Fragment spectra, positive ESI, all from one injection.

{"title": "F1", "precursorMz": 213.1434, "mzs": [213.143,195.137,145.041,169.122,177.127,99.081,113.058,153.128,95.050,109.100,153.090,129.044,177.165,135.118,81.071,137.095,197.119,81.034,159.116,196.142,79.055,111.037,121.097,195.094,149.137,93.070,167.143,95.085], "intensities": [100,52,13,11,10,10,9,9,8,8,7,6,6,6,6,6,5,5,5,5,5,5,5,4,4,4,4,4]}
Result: Low-mass fragments fit 121.097 C4H13N2O2+, 95.085 C7H11+, 93.070 C7H9+. Formula: undetermined. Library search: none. RT 228 s.

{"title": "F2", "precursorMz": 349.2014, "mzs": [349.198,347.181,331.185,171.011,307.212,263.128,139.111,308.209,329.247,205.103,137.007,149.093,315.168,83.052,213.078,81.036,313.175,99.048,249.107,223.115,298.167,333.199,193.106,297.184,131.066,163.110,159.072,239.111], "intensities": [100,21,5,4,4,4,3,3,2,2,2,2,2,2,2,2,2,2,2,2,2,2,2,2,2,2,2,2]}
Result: Tentative composition C20H29O5+. RT 229 s.

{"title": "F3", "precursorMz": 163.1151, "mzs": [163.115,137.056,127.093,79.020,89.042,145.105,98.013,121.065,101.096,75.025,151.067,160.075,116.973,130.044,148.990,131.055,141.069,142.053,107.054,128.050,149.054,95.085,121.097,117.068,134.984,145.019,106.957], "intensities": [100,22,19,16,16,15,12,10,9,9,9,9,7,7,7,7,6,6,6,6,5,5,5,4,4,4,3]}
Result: Neutral losses: H2O to 145.105, 2 H2O to 127.093. Low-mass fragments fit 101.096 C6H13O+. Formula: undetermined. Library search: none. RT 225 s.

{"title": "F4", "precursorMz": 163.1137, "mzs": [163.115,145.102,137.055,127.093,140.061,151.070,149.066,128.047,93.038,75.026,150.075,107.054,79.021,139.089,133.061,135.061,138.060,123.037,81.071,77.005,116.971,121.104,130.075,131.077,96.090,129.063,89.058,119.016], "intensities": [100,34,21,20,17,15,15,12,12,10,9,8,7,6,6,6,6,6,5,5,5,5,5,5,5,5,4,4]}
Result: Neutral losses: H2O to 145.102, 2 H2O to 127.093, C2H2O to 121.104. Formula: undetermined. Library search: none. RT 228 s.

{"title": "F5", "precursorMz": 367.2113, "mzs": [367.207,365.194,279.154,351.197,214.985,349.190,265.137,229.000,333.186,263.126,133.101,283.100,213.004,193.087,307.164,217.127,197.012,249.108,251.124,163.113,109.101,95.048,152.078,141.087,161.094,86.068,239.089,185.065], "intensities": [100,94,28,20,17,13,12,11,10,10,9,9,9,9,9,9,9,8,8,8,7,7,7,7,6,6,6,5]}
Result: Low-mass fragments fit 133.101 C10H13+, 109.101 C8H13+. Formula: undetermined. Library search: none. RT 233 s.

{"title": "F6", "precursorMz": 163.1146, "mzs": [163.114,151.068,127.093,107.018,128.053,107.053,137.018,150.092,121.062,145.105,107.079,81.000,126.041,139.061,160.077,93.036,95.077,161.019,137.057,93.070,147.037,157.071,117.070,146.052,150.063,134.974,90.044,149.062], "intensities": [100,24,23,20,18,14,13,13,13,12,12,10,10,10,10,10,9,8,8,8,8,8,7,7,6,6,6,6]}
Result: Neutral losses: H2O to 145.105, 2 H2O to 127.093, C4H8 to 107.053. Formula: undetermined. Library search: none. RT 230 s.

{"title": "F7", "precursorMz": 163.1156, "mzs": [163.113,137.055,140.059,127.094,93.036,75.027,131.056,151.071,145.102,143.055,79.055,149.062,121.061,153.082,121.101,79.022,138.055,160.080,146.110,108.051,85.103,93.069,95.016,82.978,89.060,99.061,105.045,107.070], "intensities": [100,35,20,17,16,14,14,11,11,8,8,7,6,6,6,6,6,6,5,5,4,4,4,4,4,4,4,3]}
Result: Neutral losses: 2 H2O to 127.094. Formula: undetermined. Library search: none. RT 224 s.

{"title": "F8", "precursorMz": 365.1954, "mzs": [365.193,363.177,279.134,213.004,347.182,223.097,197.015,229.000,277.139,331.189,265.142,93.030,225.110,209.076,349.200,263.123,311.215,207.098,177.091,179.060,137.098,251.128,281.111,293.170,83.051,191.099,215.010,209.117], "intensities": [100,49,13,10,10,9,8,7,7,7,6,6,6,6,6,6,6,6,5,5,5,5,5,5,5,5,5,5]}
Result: Tentative composition C20H29O6+. This scan alone may not settle the call. RT 232 s.

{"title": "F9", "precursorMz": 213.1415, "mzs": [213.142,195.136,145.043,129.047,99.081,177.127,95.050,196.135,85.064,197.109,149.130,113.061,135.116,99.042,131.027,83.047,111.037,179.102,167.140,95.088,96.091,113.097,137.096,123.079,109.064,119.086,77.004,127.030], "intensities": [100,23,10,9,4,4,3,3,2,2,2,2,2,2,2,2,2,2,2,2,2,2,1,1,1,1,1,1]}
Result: Formula: undetermined. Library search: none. RT 233 s.

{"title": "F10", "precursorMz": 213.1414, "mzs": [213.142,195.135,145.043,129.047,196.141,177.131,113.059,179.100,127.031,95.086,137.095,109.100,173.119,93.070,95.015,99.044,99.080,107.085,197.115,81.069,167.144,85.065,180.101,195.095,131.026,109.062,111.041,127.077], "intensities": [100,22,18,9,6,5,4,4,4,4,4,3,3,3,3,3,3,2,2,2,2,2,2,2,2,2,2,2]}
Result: Low-mass fragments fit 107.085 C8H11+, 95.086 C7H11+, 93.070 C7H9+, 81.069 C6H9+. Formula: undetermined. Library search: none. RT 232 s.

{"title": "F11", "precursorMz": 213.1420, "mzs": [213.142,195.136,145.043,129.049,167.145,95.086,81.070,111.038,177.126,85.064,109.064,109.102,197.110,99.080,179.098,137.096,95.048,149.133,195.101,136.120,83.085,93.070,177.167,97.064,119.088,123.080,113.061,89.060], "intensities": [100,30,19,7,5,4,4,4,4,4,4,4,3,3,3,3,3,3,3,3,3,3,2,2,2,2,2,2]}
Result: Low-mass fragments fit 149.133 C11H17+, 95.086 C7H11+, 93.070 C7H9+, 83.085 C6H11+, 81.070 C6H9+. Formula: undetermined. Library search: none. RT 231 s.

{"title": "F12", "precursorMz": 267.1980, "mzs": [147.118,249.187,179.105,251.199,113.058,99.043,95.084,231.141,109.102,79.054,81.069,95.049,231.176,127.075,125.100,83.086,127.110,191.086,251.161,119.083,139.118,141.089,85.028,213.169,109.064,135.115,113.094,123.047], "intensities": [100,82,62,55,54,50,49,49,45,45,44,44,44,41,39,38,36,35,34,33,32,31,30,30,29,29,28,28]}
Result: Neutral losses: H2O to 249.187, 2 H2O to 231.176. Low-mass fragments fit 109.102 C8H13+. Formula: undetermined. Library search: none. RT 227 s.

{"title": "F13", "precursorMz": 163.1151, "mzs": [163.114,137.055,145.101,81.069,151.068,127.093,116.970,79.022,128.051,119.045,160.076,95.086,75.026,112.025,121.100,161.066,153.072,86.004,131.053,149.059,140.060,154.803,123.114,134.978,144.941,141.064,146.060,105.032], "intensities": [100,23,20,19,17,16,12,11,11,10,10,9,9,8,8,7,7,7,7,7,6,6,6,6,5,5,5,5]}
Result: Neutral losses: 2 H2O to 127.093. Formula: undetermined. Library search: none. RT 223 s.

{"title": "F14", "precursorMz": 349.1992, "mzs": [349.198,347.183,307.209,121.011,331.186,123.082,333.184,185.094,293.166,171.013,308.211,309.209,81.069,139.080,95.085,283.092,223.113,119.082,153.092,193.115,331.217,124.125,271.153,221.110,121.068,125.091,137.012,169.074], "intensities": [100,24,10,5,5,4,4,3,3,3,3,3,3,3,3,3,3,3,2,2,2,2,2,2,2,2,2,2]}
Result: Tentative composition C20H29O5+. This scan alone may not settle the call. RT 226 s.

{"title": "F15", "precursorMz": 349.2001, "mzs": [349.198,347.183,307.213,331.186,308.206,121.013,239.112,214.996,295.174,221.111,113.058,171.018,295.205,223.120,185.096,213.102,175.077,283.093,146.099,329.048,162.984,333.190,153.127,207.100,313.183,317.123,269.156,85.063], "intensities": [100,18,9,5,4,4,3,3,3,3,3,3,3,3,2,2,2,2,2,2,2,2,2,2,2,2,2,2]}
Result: Composition C20H29O5+; not identified further. This scan alone may not settle the call. RT 227 s.

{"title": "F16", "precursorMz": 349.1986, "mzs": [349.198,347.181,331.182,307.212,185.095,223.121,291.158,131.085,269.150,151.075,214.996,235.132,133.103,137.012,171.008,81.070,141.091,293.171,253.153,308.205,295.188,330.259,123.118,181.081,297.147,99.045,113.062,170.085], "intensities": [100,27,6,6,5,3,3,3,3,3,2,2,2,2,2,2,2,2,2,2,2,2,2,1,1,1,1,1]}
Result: Tentative composition C20H29O5+. This scan alone may not settle the call. RT 231 s.

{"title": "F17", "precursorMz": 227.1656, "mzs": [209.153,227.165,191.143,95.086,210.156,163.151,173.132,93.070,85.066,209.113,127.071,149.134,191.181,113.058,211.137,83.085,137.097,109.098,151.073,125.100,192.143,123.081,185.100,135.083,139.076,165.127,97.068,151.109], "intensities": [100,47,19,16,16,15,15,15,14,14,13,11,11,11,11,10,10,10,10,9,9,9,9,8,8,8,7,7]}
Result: Likely formula C13H22O3 ([M+H]+, ion C13H23O3+). This scan alone may not settle the call. Confidence 0.72. RT 229 s.
Peak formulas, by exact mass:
83.085 C6H11+
93.070 C7H9+
95.086 C7H11+
123.081 C8H11O+
137.097 C9H13O+
139.076 C8H11O2+
165.127 C11H17O+
173.132 C13H17+
191.143 C13H19O+
209.153 C13H21O2+
227.165 C13H23O3+ precursor

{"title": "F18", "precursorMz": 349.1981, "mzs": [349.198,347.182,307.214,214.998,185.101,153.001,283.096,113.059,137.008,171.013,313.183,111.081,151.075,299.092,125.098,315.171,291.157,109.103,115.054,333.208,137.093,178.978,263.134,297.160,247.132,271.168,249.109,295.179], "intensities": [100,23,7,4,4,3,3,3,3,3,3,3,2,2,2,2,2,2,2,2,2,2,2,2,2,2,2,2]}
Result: Tentative composition C18H30NaO5+. This spectrum alone may not be enough to confirm it. RT 228 s.

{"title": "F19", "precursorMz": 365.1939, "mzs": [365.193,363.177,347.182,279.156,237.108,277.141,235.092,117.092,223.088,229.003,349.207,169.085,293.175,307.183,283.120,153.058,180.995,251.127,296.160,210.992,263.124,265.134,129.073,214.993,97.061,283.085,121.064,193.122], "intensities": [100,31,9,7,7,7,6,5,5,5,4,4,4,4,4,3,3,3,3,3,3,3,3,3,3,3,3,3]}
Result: Tentative composition C20H29O6+. This scan alone may not settle the call. RT 234 s.

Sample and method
Mass spectrometer: maXis
Study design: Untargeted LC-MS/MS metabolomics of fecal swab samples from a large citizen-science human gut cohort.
Sample metadata: run type: blank
Dataset: AmericanGut3K dataset
